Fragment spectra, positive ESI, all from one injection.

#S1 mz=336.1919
219.1495 (100, C13H19N2O+), 120.0809 (89), 143.1180 (10, C7H15N2O+), 247.1444 (8, C14H19N2O2+), 220.1530 (7), 110.0714 (6, C5H8N3+), 192.1020 (6, C11H14NO2+), 129.1023 (5), 178.0862 (5, C10H12NO2+), 189.1233 (5, C8H17N2O3+), 121.0842 (4), 263.1397 (4), 166.0865 (3), 171.1129 (2), 136.0760 (2), 116.0708 (2), 320.2497 (2), 148.0604 (2), 251.1500 (1), 175.1192 (1), 146.0967 (1), 103.0543 (1), 294.1566 (1), 132.0810 (1), 232.1525 (1), 252.1704 (1), 295.1155 (1), 193.1055 (1), 226.1553 (1), 102.0551 (1), 156.0765 (1), 261.1464 (1), 112.0755 (1), 318.1810 (1), 132.1022 (1), 171.0876 (1)
Tentatively Phe-Val-Ala, CC(NC(=O)C(NC(=O)C(N)Cc1ccccc1)C(C)C)C(=O)O or a related isomer (C17H25N3O4, [M+H]+). Observed at 2.6 min.
Candidates for C17H25N3O4 [M+H]+, with the chance of each: Phe-Val-Ala, CC(NC(=O)C(NC(=O)C(N)Cc1ccccc1)C(C)C)C(=O)O 0.21 | other 0.79

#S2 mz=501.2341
201.1387 (100, C13H17N2+), 229.1338 (44, C14H17N2O+), 257.1287 (43, C15H17N2O2+), 132.0808 (36, C9H10N+), 257.1136 (20, C11H17N2O5+), 202.1422 (8), 129.1023 (7), 181.1337 (7, C10H17N2O+), 136.0758 (6, C8H10NO+), 258.1321 (5), 215.1392 (4, C10H19N2O3+), 105.0700 (4), 230.1374 (4), 484.2930 (4), 404.1812 (3), 133.0841 (3), 387.2413 (3), 120.0807 (2), 197.1284 (2), 244.1290 (2), 117.0574 (2), 243.1341 (2), 110.0715 (2), 116.0706 (2), 245.1136 (2), 211.1081 (2), 183.1493 (2), 211.1444 (1), 197.0920 (1), 175.1191 (1), 258.1171 (1), 147.0764 (1), 147.1130 (1), 166.0864 (1), 187.1078 (1), 301.1871 (1)
Tentative composition C25H33N4O7+. Observed at 2.6 min.

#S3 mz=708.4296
397.2448 (100), 213.1235 (94, C10H17N2O3+), 298.1763 (53, C14H24N3O4+), 197.1285 (51, C10H17N2O2+), 296.1971 (47, C15H26N3O3+), 478.3027 (40), 496.3131 (30, C24H42N5O6+), 169.1336 (30, C9H17N2O+), 369.2498 (25), 379.2342 (24), 468.3184 (20), 280.1657 (19, C14H22N3O3+), 395.2656 (18), 398.2480 (14), 116.0707 (12, C5H10NO2+), 199.1441 (9, C10H19N2O2+), 199.1077 (9, C9H15N2O3+), 367.2707 (8), 479.3059 (7), 300.1918 (7, C14H26N3O4+), 451.2906 (7), 171.1492 (6, C9H19N2O+), 352.2234 (6), 312.1918 (6, C15H26N3O4+), 353.2182 (6), 214.1270 (6), 497.3164 (6), 171.1129 (5, C8H15N2O2+), 201.1234 (5, C9H17N2O3+), 450.3074 (5), 308.1970 (5, C16H26N3O3+), 297.2007 (4), 299.1796 (4), 469.3221 (4), 282.1814 (4), 407.2656 (3)
[M+H]+ of C34H57N7O9; probably CC(C)C(NC(=O)C(NC(=O)C1CCCN1C(=O)C(N)C(C)O)C(C)C)C(=O)NC(C(=O)N1CCCC1C(=O)N1CCCC1C(=O)O)C(C)C or a near isomer. Class: Polypeptides. Observed at 2.6 min.
Candidates for C34H57N7O9 [M+H]+, with the chance of each: CC(C)C(NC(=O)C(NC(=O)C1CCCN1C(=O)C(N)C(C)O)C(C)C)C(=O)NC(C(=O)N1CCCC1C(=O)N1CCCC1C(=O)O)C(C)C 0.80 | other 0.20

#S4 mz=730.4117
686.3854 (100), 730.4116 (86, C34H57N7NaO9+ (precursor)), 687.3884 (23), 589.3328 (9), 633.3576 (4, C29H50N6NaO8+), 492.2800 (3), 446.2756 (2), 712.4030 (2), 590.3359 (2), 474.2688 (2), 129.1024 (2), 143.0816 (2), 171.0766 (1), 229.1552 (1), 213.1239 (1), 342.2383 (1), 169.1335 (1), 334.1736 (1), 147.1907 (1), 213.0876 (1), 471.2645 (1), 629.3643 (1), 462.9400 (1), 644.4778 (1)
[M+Na]+ of C34H57N7O9; probably CC(C)C(NC(=O)C(NC(=O)C1CCCN1C(=O)C(N)C(C)O)C(C)C)C(=O)NC(C(=O)N1CCCC1C(=O)N1CCCC1C(=O)O)C(C)C or a near isomer. Class: Polypeptides. Another ion of the same compound would help confirm this. Observed at 2.6 min.

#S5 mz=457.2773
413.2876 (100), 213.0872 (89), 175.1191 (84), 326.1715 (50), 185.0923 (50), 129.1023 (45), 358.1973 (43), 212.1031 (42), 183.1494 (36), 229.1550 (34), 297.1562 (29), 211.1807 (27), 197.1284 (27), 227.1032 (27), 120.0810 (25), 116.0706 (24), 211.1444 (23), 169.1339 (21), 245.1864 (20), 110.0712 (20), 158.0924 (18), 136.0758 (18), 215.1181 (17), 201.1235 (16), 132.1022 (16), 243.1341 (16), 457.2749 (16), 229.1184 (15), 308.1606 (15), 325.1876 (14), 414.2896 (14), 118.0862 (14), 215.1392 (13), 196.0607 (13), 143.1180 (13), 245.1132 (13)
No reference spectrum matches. Ranked ion formulas (unconfirmed): C20H37N6O6+, score 0.34. Precursor loses CO2 to 413.2876. Small ions: 169.1339 C9H17N2O+, 158.0924 C6H12N3O2+, 143.1180 C7H15N2O+, 136.0758 C8H10NO+, 132.1022 C6H14NO2+, 118.0862 C5H12NO2+, 116.0706 C5H10NO2+, 110.0712 C5H8N3+. Observed at 2.7 min.

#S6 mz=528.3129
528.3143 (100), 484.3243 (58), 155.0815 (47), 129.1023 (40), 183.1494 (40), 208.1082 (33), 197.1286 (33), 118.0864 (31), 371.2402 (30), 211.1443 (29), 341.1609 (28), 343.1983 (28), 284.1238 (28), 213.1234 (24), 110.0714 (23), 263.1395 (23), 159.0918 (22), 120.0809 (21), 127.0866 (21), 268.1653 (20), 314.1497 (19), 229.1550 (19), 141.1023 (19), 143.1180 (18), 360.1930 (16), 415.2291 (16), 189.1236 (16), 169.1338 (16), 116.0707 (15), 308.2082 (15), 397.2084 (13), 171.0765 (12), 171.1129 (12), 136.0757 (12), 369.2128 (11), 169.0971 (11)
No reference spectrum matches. No confident formula. Precursor loses CO2 to 484.3243. Small ions: 171.1129 C8H15N2O2+, 171.0765 C7H11N2O3+, 169.1338 C9H17N2O+, 169.0971 C8H13N2O2+, 159.0918 C10H11N2+, 155.0815 C7H11N2O2+, 143.1180 C7H15N2O+, 141.1023 C7H13N2O+, 136.0757 C8H10NO+, 127.0866 C6H11N2O+, 118.0864 C5H12NO2+, 116.0707 C5H10NO2+, 110.0714 C5H8N3+. Observed at 2.7 min.

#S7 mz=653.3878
245.1135 (100, C10H17N2O5+), 169.1337 (32, C9H17N2O+), 197.1286 (15, C10H17N2O2+), 310.2129 (15, C16H28N3O3+), 213.1599 (14, C11H21N2O2+), 185.1650 (8, C10H21N2O+), 246.1172 (5), 296.1971 (4), 381.2864 (3), 441.2342 (2), 409.2818 (2), 211.1441 (2), 311.2156 (2), 129.1022 (1), 148.0606 (1), 229.1548 (1), 267.2073 (1)
Tentatively CC(C)CC(NC(=O)C(N)C(C)C)C(=O)N1CCCC1C(=O)NC(C(=O)N1CCCC1C(=O)NC(CCC(=O)O)C(=O)O)C(C)C or a related isomer (C31H52N6O9, [M+H]+). Observed at 2.7 min.
Candidates for C31H52N6O9 [M+H]+, with the chance of each: CC(C)CC(NC(=O)C(N)C(C)C)C(=O)N1CCCC1C(=O)NC(C(=O)N1CCCC1C(=O)NC(CCC(=O)O)C(=O)O)C(C)C 0.57 | other 0.43

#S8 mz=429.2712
155.1180 (100, C8H15N2O+), 229.1549 (80, C11H21N2O3+), 157.0974 (59, C7H13N2O2+), 185.0922 (52, C8H13N2O3+), 127.1231 (35, C7H15N2+), 120.0809 (34), 385.2812 (33, C19H37N4O4+), 298.1765 (32, C14H24N3O4+), 110.0965 (28, C7H12N+), 211.1444 (25, C11H19N2O2+), 183.1493 (25, C10H19N2O+), 237.1600 (25, C13H21N2O2+), 368.2547 (23, C19H34N3O4+), 245.1861 (20, C12H25N2O3+), 209.1650 (20, C12H21N2O+), 197.1286 (19, C10H17N2O2+), 254.1865 (19, C13H24N3O2+), 177.1024 (18, C10H13N2O+), 173.1287 (18, C8H17N2O2+), 169.1337 (17, C9H17N2O+), 129.1023 (17), 132.1020 (16, C6H14NO2+), 280.1658 (15, C14H22N3O3+), 342.2393 (12, C17H32N3O4+), 429.2707 (11, C20H37N4O6+ (precursor)), 272.1969 (11, C13H26N3O3+), 110.0713 (10, C5H8N3+), 213.1234 (10, C10H17N2O3+), 316.1869 (9, C14H26N3O5+), 231.1706 (9, C11H23N2O3+), 181.1337 (8, C10H17N2O+), 266.1075 (7), 167.0817 (7, C8H11N2O2+), 201.1238 (7, C9H17N2O3+), 198.1321 (7), 199.1806 (7, C11H23N2O+)
Likely formula C20H36N4O6 ([M+H]+, ion C20H37N4O6+). Observed at 2.7 min.

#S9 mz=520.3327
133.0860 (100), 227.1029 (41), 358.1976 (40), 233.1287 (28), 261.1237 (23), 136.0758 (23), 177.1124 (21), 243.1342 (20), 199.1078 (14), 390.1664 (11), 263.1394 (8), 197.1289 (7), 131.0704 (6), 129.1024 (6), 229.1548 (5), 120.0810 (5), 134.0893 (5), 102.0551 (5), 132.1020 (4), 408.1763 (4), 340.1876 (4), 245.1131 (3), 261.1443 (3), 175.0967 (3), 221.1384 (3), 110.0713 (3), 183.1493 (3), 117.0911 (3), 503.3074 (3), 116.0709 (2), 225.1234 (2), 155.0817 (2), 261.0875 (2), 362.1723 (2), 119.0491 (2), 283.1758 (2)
Composition C22H50NO12+; not identified further. Much of the strong signal is not assigned to this ion. Observed at 2.7 min.

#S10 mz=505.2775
461.2874 (100, C23H37N6O4+), 245.1287 (73, C14H17N2O2+), 175.1191 (72, C6H15N4O2+), 217.1338 (72, C13H17N2O+), 259.1807 (44, C16H23N2O+), 120.0808 (26), 233.1650 (18, C14H21N2O+), 462.2903 (17), 261.1447 (16, C11H21N2O5+), 146.0965 (16, C10H12N+), 158.0926 (15, C6H12N3O2+), 287.1755 (15, C17H23N2O2+), 261.1600 (14, C15H21N2O2+), 400.2346 (12, C21H30N5O3+), 358.2128 (11, C20H28N3O3+), 331.1767 (11, C17H23N4O3+), 147.0765 (9, C5H11N2O3+), 183.1492 (9, C10H19N2O+), 246.1323 (8), 148.0605 (8, C5H10NO4+), 294.1453 (8, C14H20N3O4+), 322.1879 (8, C15H24N5O3+), 444.2609 (7, C23H34N5O4+), 391.1976 (7, C19H27N4O5+), 211.1442 (7, C11H19N2O2+), 129.1023 (6), 418.2453 (6, C21H32N5O4+), 305.1610 (6, C15H21N4O3+), 116.0707 (5, C5H10NO2+), 218.1372 (5), 130.0499 (4, C5H8NO3+), 260.1846 (4), 188.1432 (3), 141.1022 (3), 392.2016 (3), 112.1122 (3)
Tentative composition C24H37N6O6+. Observed at 2.7 min.

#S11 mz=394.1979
281.1135 (100, C13H17N2O5+), 166.0865 (50, C9H12NO2+), 120.0809 (48), 229.1185 (46, C10H17N2O4+), 235.1080 (46, C12H15N2O3+), 201.1234 (39, C9H17N2O3+), 183.1130 (38, C9H15N2O2+), 136.0758 (20, C8H10NO+), 263.1030 (12, C13H15N2O4+), 282.1173 (9), 129.1024 (9), 157.1337 (7, C8H17N2O+), 137.0791 (7), 211.1077 (6, C10H15N2O3+), 246.0763 (6, C13H12NO4+), 235.1445 (6, C13H19N2O2+), 297.1207 (6), 223.1442 (5, C12H19N2O2+), 121.0841 (5), 230.1219 (5), 212.1113 (5), 110.0714 (4, C5H8N3+), 195.1494 (4), 116.0706 (4), 221.0921 (4), 313.1552 (4), 169.0974 (3), 165.0548 (3), 188.0707 (3), 236.1115 (3), 167.0898 (3), 182.0813 (3), 247.1294 (3), 247.1110 (3), 132.1020 (3), 183.0848 (3)
Tentatively Leu-Asp-Phe, CC(C)CC(N)C(=O)NC(CC(=O)O)C(=O)NC(Cc1ccccc1)C(=O)O or a related isomer (C19H27N3O6, [M+H]+). Observed at 2.8 min.

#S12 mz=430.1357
430.1360 (100, C19H20N5O7+ (precursor)), 296.0780 (77, C14H10N5O3+), 316.1870 (17), 412.1255 (15, C19H18N5O6+), 185.0922 (10, C8H13N2O3+), 183.1494 (9), 120.0809 (7), 297.0811 (7), 129.1023 (7), 178.0864 (5, C10H12NO2+), 201.1236 (5), 219.1342 (5), 211.1444 (5), 110.0714 (4, C5H8N3+), 157.0973 (4, C7H13N2O2+), 155.1178 (3), 197.1283 (3), 413.1288 (3), 116.0707 (3), 132.1018 (3), 136.0755 (3), 317.1909 (3), 173.1288 (3), 169.1336 (3), 245.1859 (2), 199.1440 (2), 188.0707 (2), 298.1765 (2), 231.1702 (2), 143.1181 (2), 213.1232 (2), 171.1494 (2), 229.1549 (2), 371.1604 (2), 187.1079 (2), 183.1127 (2)
Tentatively O=c1[nH]c(=O)c2nc(-c3c[nH]c4ccccc34)c(=O)n(CC(O)C(O)C(O)CO)c2[nH]1 (C19H19N5O7, [M+H]+). Class: Pteridines and derivatives. Observed at 2.8 min.
Candidates for C19H19N5O7 [M+H]+, with the chance of each: O=c1[nH]c(=O)c2nc(-c3c[nH]c4ccccc34)c(=O)n(CC(O)C(O)C(O)CO)c2[nH]1 0.55 | other 0.45

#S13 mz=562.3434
103.0391 (100, C4H7O3+), 229.1550 (61), 133.0860 (54, C6H13O3+), 263.1392 (44), 129.1023 (34), 120.0810 (29), 110.0715 (22), 264.1425 (19), 279.1344 (15), 136.0758 (13), 131.0703 (12, C6H11O3+), 116.0707 (11), 399.0656 (11), 155.0816 (10), 147.0653 (10, C6H11O4+), 201.1234 (10), 215.1391 (10), 207.1225 (10, C9H19O5+), 185.0923 (10), 183.1495 (9), 175.0967 (9, C8H15O4+), 197.1291 (9), 245.1285 (9), 102.0551 (9), 132.1019 (9), 183.1124 (8), 148.0607 (7), 104.0529 (7), 103.0756 (6, C5H11O2+), 301.1184 (6), 352.1501 (6), 241.1191 (6), 189.0872 (6), 245.1145 (6), 171.1126 (6), 101.0713 (6)
Composition C24H52NO13+; not identified further. A better scan would help confirm this. Observed at 2.8 min.

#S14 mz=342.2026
132.1020 (100, C6H14NO2+), 183.1130 (83, C9H15N2O2+), 183.1492 (24, C10H19N2O+), 229.1549 (9, C11H21N2O3+), 211.1442 (7, C11H19N2O2+), 211.1078 (6, C10H15N2O3+), 118.0863 (6, C5H12NO2+), 197.1286 (5, C10H17N2O2+), 155.1180 (5, C8H15N2O+), 184.1164 (5), 133.1052 (4), 138.0914 (3), 245.1862 (2), 231.1706 (1), 129.0659 (1), 184.1527 (1), 129.1022 (1)
Likely formula C16H27N3O5 ([M+H]+, ion C16H28N3O5+). Observed at 2.8 min.

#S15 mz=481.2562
481.2570 (100, C25H33N6O4+ (precursor)), 215.1183 (44, C13H15N2O+), 243.1132 (41, C14H15N2O2+), 464.2300 (32, C25H30N5O4+), 334.1887 (30), 120.0810 (16), 317.1613 (15, C16H21N4O3+), 408.1922 (12, C23H26N3O4+), 169.1085 (8, C7H13N4O+), 257.1404 (8, C14H17N4O+), 271.1558 (7, C15H19N4O+), 166.0864 (7, C9H12NO2+), 465.2328 (6), 129.1023 (6), 127.0867 (6, C6H11N2O+), 187.1232 (6, C12H15N2+), 261.1239 (5, C14H17N2O3+), 112.0871 (5, C5H10N3+), 110.0714 (5, C5H8N3+), 285.1349 (5, C15H17N4O2+), 136.0759 (4, C8H10NO+), 216.1222 (4), 325.1550 (4, C19H21N2O3+), 242.1289 (3, C14H16N3O+), 244.1176 (3), 229.1334 (3, C14H17N2O+), 173.0923 (3, C7H13N2O3+), 158.1179 (3, C8H16NO2+), 422.2093 (3, C24H28N3O4+), 418.2248 (3, C24H28N5O2+), 245.1292 (3, C14H17N2O2+), 183.1495 (3, C10H19N2O+), 132.0810 (3, C9H10N+), 201.1237 (3, C9H17N2O3+), 201.1392 (3, C13H17N2+), 335.1912 (3)
Tentative composition C25H33N6O4+. Observed at 2.8 min.

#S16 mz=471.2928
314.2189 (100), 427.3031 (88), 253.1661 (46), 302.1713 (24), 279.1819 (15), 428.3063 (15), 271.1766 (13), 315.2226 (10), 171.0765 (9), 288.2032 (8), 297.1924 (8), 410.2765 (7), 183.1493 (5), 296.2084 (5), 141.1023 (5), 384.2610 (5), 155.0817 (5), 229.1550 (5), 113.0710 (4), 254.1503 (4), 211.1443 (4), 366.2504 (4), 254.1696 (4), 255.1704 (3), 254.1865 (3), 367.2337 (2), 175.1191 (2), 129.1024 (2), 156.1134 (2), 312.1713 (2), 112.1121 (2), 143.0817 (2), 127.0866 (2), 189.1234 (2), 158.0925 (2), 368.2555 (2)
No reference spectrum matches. Ranked ion formulas (unconfirmed): C21H39N6O6+, score 0.27. Precursor loses CO2 to 427.3031. Small ions: 171.0765 C7H11N2O3+. Observed at 2.8 min.

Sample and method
Source: Pseudomonas sp. GM50
Mass spectrometer: Q Exactive
Strain: Pseudomonas sp. GM50
Medium: R2A
Material: culture supernatant
Extract: methanol-water (1:1)
Method: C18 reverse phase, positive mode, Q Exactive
Project: Populus trees 153 microbial isolates
